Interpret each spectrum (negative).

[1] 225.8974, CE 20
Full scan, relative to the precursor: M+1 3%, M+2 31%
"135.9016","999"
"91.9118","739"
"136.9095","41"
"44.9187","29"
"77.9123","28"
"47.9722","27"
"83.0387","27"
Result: Likely inorganic or metal-containing ion. Confidence 0.80. Observed at 359 s.

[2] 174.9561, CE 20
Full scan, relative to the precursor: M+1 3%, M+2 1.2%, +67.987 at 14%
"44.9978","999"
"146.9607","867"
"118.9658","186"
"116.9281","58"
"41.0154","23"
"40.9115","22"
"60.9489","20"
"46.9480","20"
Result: Likely inorganic or metal-containing ion. Confidence 0.80. Observed at 360 s.

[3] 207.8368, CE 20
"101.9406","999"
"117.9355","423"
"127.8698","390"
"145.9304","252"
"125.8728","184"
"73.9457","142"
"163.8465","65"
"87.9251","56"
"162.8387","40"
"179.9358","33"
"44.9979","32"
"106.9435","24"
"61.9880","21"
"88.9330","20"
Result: Likely inorganic or metal-containing ion. Confidence 0.80. The spectrum may be mixed. Observed at 360 s.

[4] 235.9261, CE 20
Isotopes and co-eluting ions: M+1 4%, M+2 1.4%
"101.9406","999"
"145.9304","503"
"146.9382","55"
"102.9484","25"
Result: Likely inorganic or metal-containing ion. Confidence 0.80. Observed at 360 s.

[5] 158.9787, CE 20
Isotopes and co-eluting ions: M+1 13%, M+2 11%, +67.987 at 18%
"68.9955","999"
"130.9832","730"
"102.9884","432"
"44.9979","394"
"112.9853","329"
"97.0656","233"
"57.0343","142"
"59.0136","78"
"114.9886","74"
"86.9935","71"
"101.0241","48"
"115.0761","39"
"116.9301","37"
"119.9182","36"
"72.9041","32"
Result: Likely magnesium adduct ion: MgC4H2NO3Na-. Confidence 0.52. Observed at 361 s.

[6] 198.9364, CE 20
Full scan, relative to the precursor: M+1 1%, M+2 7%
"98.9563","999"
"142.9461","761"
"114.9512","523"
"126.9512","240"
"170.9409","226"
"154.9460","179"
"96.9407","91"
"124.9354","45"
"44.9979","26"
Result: Likely inorganic or metal-containing ion. Confidence 0.80. Observed at 361 s.

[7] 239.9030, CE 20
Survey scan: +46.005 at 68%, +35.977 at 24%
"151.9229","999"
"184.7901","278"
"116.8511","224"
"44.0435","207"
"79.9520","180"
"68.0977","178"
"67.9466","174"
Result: Likely inorganic or metal-containing ion. Confidence 0.65. Observed at 361 s.

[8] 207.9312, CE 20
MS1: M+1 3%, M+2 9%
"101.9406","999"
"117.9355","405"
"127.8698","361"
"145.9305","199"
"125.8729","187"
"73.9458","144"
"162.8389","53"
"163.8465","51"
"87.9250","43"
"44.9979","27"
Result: Likely inorganic or metal-containing ion. Confidence 0.80. Observed at 361 s.

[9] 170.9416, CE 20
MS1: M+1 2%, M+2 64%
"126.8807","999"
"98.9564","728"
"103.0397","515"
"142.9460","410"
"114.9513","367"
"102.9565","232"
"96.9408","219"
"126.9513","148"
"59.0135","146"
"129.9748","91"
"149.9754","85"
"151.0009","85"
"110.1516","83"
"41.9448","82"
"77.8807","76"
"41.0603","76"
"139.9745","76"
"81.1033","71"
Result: Likely inorganic or metal-containing ion. Confidence 0.80. Observed at 362 s.

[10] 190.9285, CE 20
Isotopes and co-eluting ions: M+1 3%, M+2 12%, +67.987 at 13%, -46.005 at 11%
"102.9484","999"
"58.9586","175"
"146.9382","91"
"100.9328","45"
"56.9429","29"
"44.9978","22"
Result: Likely inorganic or metal-containing ion. Confidence 0.80. Observed at 363 s.

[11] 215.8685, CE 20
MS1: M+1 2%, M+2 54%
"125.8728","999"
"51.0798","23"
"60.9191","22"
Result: Likely inorganic or metal-containing ion. Confidence 0.65. Observed at 363 s.

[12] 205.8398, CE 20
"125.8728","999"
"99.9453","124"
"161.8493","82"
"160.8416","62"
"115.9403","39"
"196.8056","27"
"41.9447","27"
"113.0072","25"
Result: Likely inorganic or metal-containing ion. Confidence 0.80. Observed at 363 s.

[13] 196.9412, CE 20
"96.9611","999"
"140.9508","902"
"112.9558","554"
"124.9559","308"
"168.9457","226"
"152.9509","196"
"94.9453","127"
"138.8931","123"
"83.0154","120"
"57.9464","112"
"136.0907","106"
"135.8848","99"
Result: Likely inorganic or metal-containing ion. Confidence 0.80. Observed at 364 s.

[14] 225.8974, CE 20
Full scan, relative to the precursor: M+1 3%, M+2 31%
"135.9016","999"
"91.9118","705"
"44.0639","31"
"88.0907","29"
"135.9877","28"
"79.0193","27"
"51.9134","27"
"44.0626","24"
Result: Likely inorganic or metal-containing ion. This scan alone may not settle the call. Confidence 0.78. Observed at 364 s.

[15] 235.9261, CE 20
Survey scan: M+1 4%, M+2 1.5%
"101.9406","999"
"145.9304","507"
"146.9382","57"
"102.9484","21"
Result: Likely inorganic or metal-containing ion. Confidence 0.80. Observed at 365 s.

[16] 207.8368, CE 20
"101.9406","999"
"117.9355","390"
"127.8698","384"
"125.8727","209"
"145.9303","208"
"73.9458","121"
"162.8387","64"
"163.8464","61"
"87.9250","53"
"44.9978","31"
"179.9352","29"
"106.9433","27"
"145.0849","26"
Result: Likely inorganic or metal-containing ion. Confidence 0.80. The spectrum may be mixed. Observed at 365 s.

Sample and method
Organism: Homo sapiens
Acquired on: Thermo Orbitrap Fusion Lumos Tribrid
Preparation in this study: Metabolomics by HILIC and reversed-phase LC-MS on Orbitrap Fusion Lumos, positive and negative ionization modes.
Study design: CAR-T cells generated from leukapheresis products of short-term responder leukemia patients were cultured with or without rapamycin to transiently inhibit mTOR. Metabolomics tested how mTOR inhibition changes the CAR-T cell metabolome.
Method: reversed-phase negative mode
Treatment: rapamycin (mTOR inhibitor)
Material: CAR-T cells
Health: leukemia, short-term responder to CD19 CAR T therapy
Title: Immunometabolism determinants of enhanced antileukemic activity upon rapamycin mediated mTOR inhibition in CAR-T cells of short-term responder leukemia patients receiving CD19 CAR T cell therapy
